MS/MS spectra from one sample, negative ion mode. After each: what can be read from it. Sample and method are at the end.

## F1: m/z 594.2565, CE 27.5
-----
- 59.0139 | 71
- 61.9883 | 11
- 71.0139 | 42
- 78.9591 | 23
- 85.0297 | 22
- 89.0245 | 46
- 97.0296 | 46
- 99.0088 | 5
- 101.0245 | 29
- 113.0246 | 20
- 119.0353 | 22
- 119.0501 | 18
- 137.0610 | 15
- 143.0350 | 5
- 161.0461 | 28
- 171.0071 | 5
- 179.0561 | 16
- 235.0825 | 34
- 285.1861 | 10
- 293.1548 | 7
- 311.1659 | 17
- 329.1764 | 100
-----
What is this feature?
Ion formula probably C29H40NO12-. Estimated probability 0.58.

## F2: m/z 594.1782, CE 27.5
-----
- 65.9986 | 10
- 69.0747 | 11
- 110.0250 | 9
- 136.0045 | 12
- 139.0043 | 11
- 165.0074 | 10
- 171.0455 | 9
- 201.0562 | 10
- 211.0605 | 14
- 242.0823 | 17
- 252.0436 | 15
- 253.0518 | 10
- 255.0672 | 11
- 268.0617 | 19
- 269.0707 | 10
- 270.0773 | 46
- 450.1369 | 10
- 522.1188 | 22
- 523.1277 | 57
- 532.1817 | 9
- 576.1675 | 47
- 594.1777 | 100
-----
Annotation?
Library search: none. Ranked ion formulas (unconfirmed): C34H28NO9- (88% of fragment height). Top candidate: [M-H]- of C34H29NO9. Under C34H28NO9-: assigned ions: 576.1675 C34H26NO8-, 270.0773 C15H12NO4-. Neutral losses: H2O to 576.1675.

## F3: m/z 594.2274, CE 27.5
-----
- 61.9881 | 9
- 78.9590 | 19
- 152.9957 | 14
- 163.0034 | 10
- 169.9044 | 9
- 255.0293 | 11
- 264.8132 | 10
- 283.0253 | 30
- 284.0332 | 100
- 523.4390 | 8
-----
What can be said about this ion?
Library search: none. Ranked ion formulas (unconfirmed): C32H37NO8P- (78% of fragment height).

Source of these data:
Study organism: Scutellaria barbata
MS platform: Q Exactive
Project: Reference metabolome of Scutellaria barbata, several tissues, redundant spectra removed
